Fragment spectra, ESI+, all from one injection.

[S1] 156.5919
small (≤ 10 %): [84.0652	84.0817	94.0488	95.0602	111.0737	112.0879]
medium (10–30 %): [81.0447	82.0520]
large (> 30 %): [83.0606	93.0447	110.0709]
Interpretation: No confident match or formula. Elutes at 13 s.

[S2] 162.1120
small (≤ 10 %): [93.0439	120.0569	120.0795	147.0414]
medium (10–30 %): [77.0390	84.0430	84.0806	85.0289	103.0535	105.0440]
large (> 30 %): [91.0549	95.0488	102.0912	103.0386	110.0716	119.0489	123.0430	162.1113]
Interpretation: Ion formula probably C7H16NO3+. Elutes at 15 s.
Peaks:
- 77.0390: C6H5+ loss of CH11NO3
- 84.0806: C5H10N+ loss of C2H6O3
- 85.0289: C4H5O2+ loss of C3H11NO
- 91.0549: C7H7+ loss of H9NO3
- 95.0488: C6H7O+ loss of CH9NO2
- 102.0912: C5H12NO+ loss of C2H4O2
- 103.0386: C4H7O3+ loss of C3H9N
- 162.1113: C7H16NO3+ (precursor)

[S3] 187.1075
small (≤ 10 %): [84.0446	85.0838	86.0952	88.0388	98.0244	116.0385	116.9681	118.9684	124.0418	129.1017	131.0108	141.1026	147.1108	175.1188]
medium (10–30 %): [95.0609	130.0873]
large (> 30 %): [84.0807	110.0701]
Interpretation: Ion formula probably C8H15N2O3+. This spectrum alone may not be enough to confirm it. Elutes at 20 s.
Peaks:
- 84.0446: C4H6NO+
- 84.0807: C5H10N+
- 88.0388: C3H6NO2+ loss of C5H9NO
- 95.0609: C5H7N2+ loss of C3H8O3
- 98.0244: C4H4NO2+ loss of C4H11NO
- 129.1017: C6H13N2O+ loss of C2H2O2
- 141.1026: C7H13N2O+ loss of CH2O2

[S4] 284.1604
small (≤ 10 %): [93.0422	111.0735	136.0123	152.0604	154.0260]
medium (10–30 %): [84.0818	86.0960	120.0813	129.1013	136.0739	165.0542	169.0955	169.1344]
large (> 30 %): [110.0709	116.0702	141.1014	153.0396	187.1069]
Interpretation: Ion formula probably C13H22N3O4+. Elutes at 27 s.
Candidates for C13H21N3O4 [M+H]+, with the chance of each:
- Pro-Ala-Pro, CC(NC(=O)C1CCCN1)C(=O)N1CCCC1C(=O)O 0.34
- none of these 0.66
Peaks:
- 86.0960: C5H12N+
- 110.0709: C5H8N3+
- 116.0702: C5H10NO2+
- 120.0813: C8H10N+
- 129.1013: C6H13N2O+
- 141.1014: C7H13N2O+
- 165.0542: C9H9O3+
- 187.1069: C8H15N2O3+ loss of C5H7NO

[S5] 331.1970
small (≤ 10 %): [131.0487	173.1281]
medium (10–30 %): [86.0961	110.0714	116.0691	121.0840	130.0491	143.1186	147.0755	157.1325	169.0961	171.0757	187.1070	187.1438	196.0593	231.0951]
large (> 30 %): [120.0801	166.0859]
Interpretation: Ranked ion formulas (unconfirmed): C14H27N4O5+, score 0.15. Low-mass fragments fit 173.1281 C8H17N2O2+, 171.0757 C7H11N2O3+, 147.0755 C5H11N2O3+, 130.0491 C5H8NO3+, 120.0801 C8H10N+, 86.0961 C5H12N+. Often a marker: 120.0801 (phenylalanine immonium), 86.0961 (leucine or isoleucine immonium); isomers are possible. Elutes at 29 s.

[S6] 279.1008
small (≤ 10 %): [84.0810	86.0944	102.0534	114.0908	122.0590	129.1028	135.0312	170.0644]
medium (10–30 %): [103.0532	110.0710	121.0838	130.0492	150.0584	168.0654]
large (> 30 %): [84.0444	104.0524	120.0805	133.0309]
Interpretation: Likely gamma-Glutamylmethionine, CSCCC(NC(=O)CCC(N)C(=O)O)C(=O)O (C10H18N2O5S, [M+H]+). Class: Carboxylic acids and derivatives. Elutes at 31 s.
Candidates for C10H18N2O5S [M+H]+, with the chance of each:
- gamma-Glutamylmethionine, CSCCC(NC(=O)CCC(N)C(=O)O)C(=O)O 0.76
- none of these 0.24
Peaks:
- 84.0444: C4H6NO+
- 84.0810: C5H10N+
- 103.0532: C8H7+
- 104.0524: C4H10NS+
- 114.0908: C6H12NO+
- 120.0805: C8H10N+
- 122.0590: C7H8NO+
- 129.1028: C6H13N2O+
- 130.0492: C5H8NO3+ (*C(=O)CCC(N)C(=O)O)
- 133.0309: C5H9O2S+ (*C(CCSC)C(=O)O)
- 150.0584: C5H12NO2S+ (*NC(CCSC)C(=O)O)
- 168.0654: C8H10NO3+

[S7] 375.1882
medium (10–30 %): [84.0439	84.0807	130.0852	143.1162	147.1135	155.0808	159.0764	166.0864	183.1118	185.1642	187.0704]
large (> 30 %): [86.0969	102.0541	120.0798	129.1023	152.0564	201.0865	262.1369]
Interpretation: Low-mass fragments fit 166.0864 C9H12NO2+, 159.0764 C6H11N2O3+, 129.1023 C6H13N2O+, 120.0798 C8H10N+, 102.0541 C4H8NO2+, 86.0969 C5H12N+, 84.0807 C5H10N+, 84.0439 C4H6NO+. Often a marker: 120.0798 (phenylalanine immonium), 86.0969 (leucine or isoleucine immonium), 84.0807 (lysine or pipecolate immonium); isomers are possible. Elutes at 34 s.

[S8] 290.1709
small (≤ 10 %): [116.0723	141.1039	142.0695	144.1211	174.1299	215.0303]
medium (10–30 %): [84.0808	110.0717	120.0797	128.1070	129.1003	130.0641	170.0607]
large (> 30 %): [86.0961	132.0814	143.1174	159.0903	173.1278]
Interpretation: Ion formula probably C12H24N3O5+. Elutes at 42 s.
Peaks:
- 84.0808: C5H10N+
- 86.0961: C5H12N+
- 110.0717: C5H8N3+
- 120.0797: C8H10N+
- 128.1070: C7H14NO+
- 130.0641: C9H8N+
- 132.0814: C9H10N+
- 143.1174: C7H15N2O+
- 159.0903: C10H11N2+
- 173.1278: C8H17N2O2+

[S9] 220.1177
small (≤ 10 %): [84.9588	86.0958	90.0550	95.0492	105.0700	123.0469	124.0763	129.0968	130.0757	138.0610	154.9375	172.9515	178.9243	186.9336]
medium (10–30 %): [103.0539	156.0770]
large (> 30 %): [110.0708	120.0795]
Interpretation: Likely pantothenic acid, CC(C)(CO)C(O)C(=O)NCCC(=O)O (C9H17NO5, [M+H]+). Elutes at 42 s.
Candidates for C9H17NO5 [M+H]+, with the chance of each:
- pantothenic acid, CC(C)(CO)C(O)C(=O)NCCC(=O)O 0.73
- none of these 0.27
Peaks:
- 86.0958: C5H12N+
- 90.0550: C3H8NO2+
- 95.0492: C6H7O+
- 103.0539: C8H7+
- 105.0700: C8H9+
- 120.0795: C8H10N+
- 124.0763: C7H10NO+ loss of C2H8O4

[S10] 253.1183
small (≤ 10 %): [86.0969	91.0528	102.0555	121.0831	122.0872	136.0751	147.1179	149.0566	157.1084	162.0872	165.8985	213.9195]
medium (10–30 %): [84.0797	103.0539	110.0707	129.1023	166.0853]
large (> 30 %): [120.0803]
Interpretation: Tentatively Ser-phe, NC(CO)C(=O)NC(Cc1ccccc1)C(=O)O or a related isomer (C12H16N2O4, [M+H]+). Class: Carboxylic acids and derivatives. Elutes at 53 s.
Candidates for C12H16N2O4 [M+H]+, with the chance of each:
- Ser-phe, NC(CO)C(=O)NC(Cc1ccccc1)C(=O)O 0.35
- H-Phe-Ser-OH, NC(Cc1ccccc1)C(=O)NC(CO)C(=O)O 0.03
- none of these 0.62
Peaks:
- 84.0797: C5H10N+
- 86.0969: C5H12N+
- 102.0555: C4H8NO2+
- 103.0539: C8H7+
- 120.0803: C8H10N+
- 129.1023: C6H13N2O+
- 136.0751: C8H10NO+
- 166.0853: C9H12NO2+ loss of C3H5NO2

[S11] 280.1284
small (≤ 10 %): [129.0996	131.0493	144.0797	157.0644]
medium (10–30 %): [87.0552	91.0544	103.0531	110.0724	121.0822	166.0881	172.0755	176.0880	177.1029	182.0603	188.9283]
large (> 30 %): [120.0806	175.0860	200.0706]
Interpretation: [M+H]+ of C13H17N3O4; probably asparaginyl-phenylalanine, NC(=O)CC(N)C(=O)NC(Cc1ccccc1)C(=O)O or a near isomer. Class: Carboxylic acids and derivatives. Elutes at 54 s.
Candidates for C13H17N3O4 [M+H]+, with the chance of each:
- asparaginyl-phenylalanine, NC(=O)CC(N)C(=O)NC(Cc1ccccc1)C(=O)O 0.77
- none of these 0.23
Peaks:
- 87.0552: C3H7N2O+
- 91.0544: C7H7+
- 103.0531: C8H7+
- 120.0806: C8H10N+
- 131.0493: C9H7O+
- 144.0797: C10H10N+
- 157.0644: C11H9O+
- 172.0755: C11H10NO+
- 175.0860: C10H11N2O+
- 182.0603: C12H8NO+ loss of CH10N2O3
- 200.0706: C12H10NO2+ loss of CH8N2O2

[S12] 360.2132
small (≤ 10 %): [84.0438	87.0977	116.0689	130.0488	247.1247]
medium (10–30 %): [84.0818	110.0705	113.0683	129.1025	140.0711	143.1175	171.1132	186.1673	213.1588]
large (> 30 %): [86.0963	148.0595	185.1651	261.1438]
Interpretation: Tentatively Ile-Val-Glu, CCC(C)C(N)C(=O)NC(C(=O)NC(CCC(=O)O)C(=O)O)C(C)C or a related isomer (C16H29N3O6, [M+H]+). Elutes at 54 s.
Candidates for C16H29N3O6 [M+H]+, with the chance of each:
- Leu-Val-Glu, CC(C)CC(N)C(=O)NC(C(=O)NC(CCC(=O)O)C(=O)O)C(C)C 0.18
- Ile-Val-Glu, CCC(C)C(N)C(=O)NC(C(=O)NC(CCC(=O)O)C(=O)O)C(C)C 0.09
- Val-Leu-Glu, CC(C)CC(NC(=O)C(N)C(C)C)C(=O)NC(CCC(=O)O)C(=O)O 0.04
- none of these 0.69
Peaks:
- 84.0438: C4H6NO+
- 86.0963: C5H12N+
- 110.0705: C5H8N3+
- 129.1025: C6H13N2O+
- 130.0488: C5H8NO3+
- 140.0711: C7H10NO2+
- 143.1175: C7H15N2O+
- 148.0595: C5H10NO4+
- 171.1132: C8H15N2O2+
- 185.1651: C10H21N2O+
- 213.1588: C11H21N2O2+
- 261.1438: C11H21N2O5+ loss of C5H9NO

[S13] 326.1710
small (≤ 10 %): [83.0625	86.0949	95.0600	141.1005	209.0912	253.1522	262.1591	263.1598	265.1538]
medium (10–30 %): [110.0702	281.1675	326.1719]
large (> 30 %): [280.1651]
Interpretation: Ranked ion formulas (unconfirmed): C15H24N3O5+, score 0.76. Top candidate: [M+H]+ of C15H23N3O5. Under C15H24N3O5+: main product ions: 280.1651 C14H22N3O3+, 265.1538 C14H21N2O3+, 110.0702 C5H8N3+, 95.0600 C5H7N2+. Losses from the precursor: CH2O2 to 280.1651. Elutes at 130 s.

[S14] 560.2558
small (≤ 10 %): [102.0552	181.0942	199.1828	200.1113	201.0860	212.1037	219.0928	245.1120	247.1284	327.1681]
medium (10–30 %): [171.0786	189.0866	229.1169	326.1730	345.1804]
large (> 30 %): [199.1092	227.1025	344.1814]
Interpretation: Ion formula probably C23H38N5O11+. Elutes at 135 s.
Peaks:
- 102.0552: C4H8NO2+
- 171.0786: C10H9N3+•
- 189.0866: C7H13N2O4+
- 199.1092: C12H13N3+•
- 201.0860: C8H13N2O4+
- 227.1025: C10H15N2O4+
- 229.1169: C10H17N2O4+
- 245.1120: C10H17N2O5+
- 247.1284: C10H19N2O5+
- 326.1730: C20H24NO3+
- 344.1814: C15H26N3O6+
- 345.1804: C19H25N2O4+

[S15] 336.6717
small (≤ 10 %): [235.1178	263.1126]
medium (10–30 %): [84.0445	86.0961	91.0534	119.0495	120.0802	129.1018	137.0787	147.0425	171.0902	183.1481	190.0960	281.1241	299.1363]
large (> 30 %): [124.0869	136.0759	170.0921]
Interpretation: Low-mass fragments fit 136.0759 C8H10NO+, 129.1018 C6H13N2O+, 120.0802 C8H10N+, 91.0534 C7H7+, 86.0961 C5H12N+, 84.0445 C4H6NO+. Often a marker: 136.0759 (tyrosine immonium), 120.0802 (phenylalanine immonium); isomers are possible. Elutes at 142 s.

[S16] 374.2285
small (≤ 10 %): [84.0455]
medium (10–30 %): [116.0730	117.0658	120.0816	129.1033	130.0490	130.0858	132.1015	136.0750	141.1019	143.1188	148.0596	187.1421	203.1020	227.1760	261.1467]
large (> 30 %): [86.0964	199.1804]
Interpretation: Ion C17H32N3O6+, likely [M+H]+ of C17H31N3O6; structure open. Elutes at 144 s.
Candidates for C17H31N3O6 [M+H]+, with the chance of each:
- Ile-Ile-Glu, CCC(C)C(N)C(=O)NC(C(=O)NC(CCC(=O)O)C(=O)O)C(C)CC 0.21
- Leu-Leu-Glu, CC(C)CC(N)C(=O)NC(CC(C)C)C(=O)NC(CCC(=O)O)C(=O)O 0.19
- Leu-Ile-Glu, CCC(C)C(NC(=O)C(N)CC(C)C)C(=O)NC(CCC(=O)O)C(=O)O 0.09
- Ile-Leu-Glu, CCC(C)C(N)C(=O)NC(CC(C)C)C(=O)NC(CCC(=O)O)C(=O)O 0.08
- none of these 0.43
Peaks:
- 86.0964: C5H12N+
- 117.0658: C4H9N2O2+
- 130.0490: C5H8NO3+
- 130.0858: C6H12NO2+
- 132.1015: C6H14NO2+
- 136.0750: C8H10NO+
- 141.1019: C7H13N2O+
- 148.0596: C5H10NO4+
- 199.1804: C11H23N2O+
- 203.1020: C8H15N2O4+

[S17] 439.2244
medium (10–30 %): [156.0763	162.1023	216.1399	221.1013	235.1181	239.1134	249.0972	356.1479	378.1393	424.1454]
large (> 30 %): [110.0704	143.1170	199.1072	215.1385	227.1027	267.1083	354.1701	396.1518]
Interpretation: Low-mass fragments fit 162.1023 C9H12N3+, 156.0763 C6H10N3O2+, 110.0704 C5H8N3+. Often a marker: 110.0704 (histidine immonium); isomers are possible. Elutes at 145 s.

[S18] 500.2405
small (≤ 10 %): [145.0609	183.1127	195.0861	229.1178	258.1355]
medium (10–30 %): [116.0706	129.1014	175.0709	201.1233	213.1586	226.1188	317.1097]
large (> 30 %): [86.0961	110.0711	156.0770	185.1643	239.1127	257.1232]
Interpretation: Low-mass fragments fit 116.0706 C5H10NO2+, 110.0711 C5H8N3+, 86.0961 C5H12N+. Often a marker: 110.0711 (histidine immonium), 86.0961 (leucine or isoleucine immonium); isomers are possible. Elutes at 146 s.

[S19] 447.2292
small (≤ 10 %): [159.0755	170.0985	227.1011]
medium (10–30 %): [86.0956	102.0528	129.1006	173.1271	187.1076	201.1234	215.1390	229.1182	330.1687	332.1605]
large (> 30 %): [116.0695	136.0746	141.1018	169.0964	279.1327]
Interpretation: Low-mass fragments fit 159.0755 C6H11N2O3+, 141.1018 C7H13N2O+, 86.0956 C5H12N+. Often a marker: 86.0956 (leucine or isoleucine immonium); isomers are possible. Elutes at 148 s.

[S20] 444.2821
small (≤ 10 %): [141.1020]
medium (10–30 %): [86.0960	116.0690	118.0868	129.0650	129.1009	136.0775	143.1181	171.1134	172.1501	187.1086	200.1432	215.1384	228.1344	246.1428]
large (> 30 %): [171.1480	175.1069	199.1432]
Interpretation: Ion C20H38N5O6+, likely [M+H]+ of C20H37N5O6; structure open. Elutes at 156 s.
Candidates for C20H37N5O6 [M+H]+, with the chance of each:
- CC(NC(=O)C(NC(=O)C(N)C(C)C)C(C)C)C(=O)NCC(=O)NC(C(=O)O)C(C)C (in silico) 0.19
- none of these 0.81
Peaks:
- 86.0960: C5H12N+
- 118.0868: C5H12NO2+
- 129.0650: C5H9N2O2+
- 141.1020: C7H13N2O+
- 143.1181: C7H15N2O+
- 171.1480: C9H19N2O+
- 175.1069: C7H15N2O3+
- 199.1432: C10H19N2O2+
- 200.1432: C14H18N+
- 215.1384: C10H19N2O3+
- 228.1344: C10H18N3O3+

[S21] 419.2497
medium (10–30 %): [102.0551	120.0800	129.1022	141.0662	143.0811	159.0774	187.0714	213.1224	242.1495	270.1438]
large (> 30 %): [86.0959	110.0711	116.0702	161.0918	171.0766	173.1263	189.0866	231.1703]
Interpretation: Tentatively CC(C)CC(NC(=O)C(NC(=O)C(NC(=O)C(N)CO)C(C)O)C(C)C)C(=O)O or a related isomer (C18H34N4O7, [M+H]+). Elutes at 160 s.
Candidates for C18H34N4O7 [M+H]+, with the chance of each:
- CC(C)CC(NC(=O)C(NC(=O)C(NC(=O)C(N)CO)C(C)O)C(C)C)C(=O)O 0.22
- CCC(C)C(NC(=O)C(NC(=O)C(NC(=O)C(N)CO)C(C)O)C(C)C)C(=O)O (in silico) 0.04
- none of these 0.74
Peaks:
- 86.0959: C5H12N+
- 102.0551: C4H8NO2+
- 110.0711: C5H8N3+
- 116.0702: C5H10NO2+
- 120.0800: C8H10N+
- 129.1022: C6H13N2O+
- 141.0662: C6H9N2O2+
- 143.0811: C6H11N2O2+
- 161.0918: C6H13N2O3+
- 171.0766: C7H11N2O3+
- 187.0714: C7H11N2O4+
- 189.0866: C7H13N2O4+
- 213.1224: C10H17N2O3+
- 231.1703: C11H23N2O3+
- 242.1495: C11H20N3O3+
- 270.1438: C12H20N3O4+

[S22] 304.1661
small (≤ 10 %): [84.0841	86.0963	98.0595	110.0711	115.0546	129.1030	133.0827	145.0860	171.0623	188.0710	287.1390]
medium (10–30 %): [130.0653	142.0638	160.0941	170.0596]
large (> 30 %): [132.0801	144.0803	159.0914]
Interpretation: [M+H]+ of C16H21N3O3; probably tryptophylvaline, CC(C)C(NC(=O)C(N)Cc1c[nH]c2ccccc12)C(=O)O or a near isomer. Class: Carboxylic acids and derivatives. Elutes at 161 s.
Candidates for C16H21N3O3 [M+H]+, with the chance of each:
- tryptophylvaline, CC(C)C(NC(=O)C(N)Cc1c[nH]c2ccccc12)C(=O)O 0.71
- none of these 0.29
Peaks:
- 110.0711: C5H8N3+
- 115.0546: C9H7+
- 130.0653: C9H8N+
- 132.0801: C9H10N+
- 142.0638: C10H8N+
- 144.0803: C10H10N+
- 159.0914: C10H11N2+
- 170.0596: C11H8NO+
- 188.0710: C11H10NO2+
- 287.1390: C16H19N2O3+ loss of NH3

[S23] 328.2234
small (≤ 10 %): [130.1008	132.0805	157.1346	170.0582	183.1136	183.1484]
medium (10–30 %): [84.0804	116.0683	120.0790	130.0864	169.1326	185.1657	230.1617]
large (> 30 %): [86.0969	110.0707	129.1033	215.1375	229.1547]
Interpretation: Ion C16H30N3O4+, likely [M+H]+ of C16H29N3O4; structure open. Elutes at 161 s.
Candidates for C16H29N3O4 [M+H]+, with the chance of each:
- Leu-Val-Pro, CC(C)CC(N)C(=O)NC(C(=O)N1CCCC1C(=O)O)C(C)C 0.09
- Diprotin B, CC(C)CC(NC(=O)C1CCCN1C(=O)C(N)C(C)C)C(=O)O 0.06
- Leu-Pro-Val, CC(C)CC(N)C(=O)N1CCCC1C(=O)NC(C(=O)O)C(C)C 0.06
- Ile-Val-Pro, CCC(C)C(N)C(=O)NC(C(=O)N1CCCC1C(=O)O)C(C)C 0.04
- none of these 0.75
Peaks:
- 84.0804: C5H10N+
- 86.0969: C5H12N+
- 110.0707: C5H8N3+
- 130.0864: C6H12NO2+
- 132.0805: C9H10N+
- 169.1326: C9H17N2O+
- 183.1484: C10H19N2O+
- 229.1547: C11H21N2O3+ loss of C5H9NO

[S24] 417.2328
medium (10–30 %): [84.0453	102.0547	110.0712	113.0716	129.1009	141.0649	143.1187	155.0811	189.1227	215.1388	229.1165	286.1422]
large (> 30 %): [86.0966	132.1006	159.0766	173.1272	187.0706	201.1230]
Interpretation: Low-mass fragments fit 155.0811 C7H11N2O2+, 141.0649 C6H9N2O2+, 110.0712 C5H8N3+, 102.0547 C4H8NO2+, 86.0966 C5H12N+. Often a marker: 110.0712 (histidine immonium), 86.0966 (leucine or isoleucine immonium); isomers are possible. Elutes at 162 s.

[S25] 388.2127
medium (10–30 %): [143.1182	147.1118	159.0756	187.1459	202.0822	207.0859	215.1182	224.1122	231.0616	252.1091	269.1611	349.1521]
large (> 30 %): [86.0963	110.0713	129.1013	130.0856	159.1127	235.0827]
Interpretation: Low-mass fragments fit 159.1127 C7H15N2O2+, 159.0756 C6H11N2O3+, 147.1118 C6H15N2O2+, 143.1182 C7H15N2O+, 86.0963 C5H12N+. Often a marker: 86.0963 (leucine or isoleucine immonium); isomers are possible. Elutes at 165 s.

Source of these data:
Organism or sample type: Mus musculus
Instrument: maXis
Preparation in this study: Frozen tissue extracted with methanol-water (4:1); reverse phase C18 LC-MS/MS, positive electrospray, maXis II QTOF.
Run details: latitude and longitude as deposited: 32.88 N, 117.23 W; method: C18 reverse phase, ESI positive, maXis II; extract: methanol-water (4:1); medium: normal chow; material: small intestine; sex: male; treatment: gavage of labeled Tyr-CA
Data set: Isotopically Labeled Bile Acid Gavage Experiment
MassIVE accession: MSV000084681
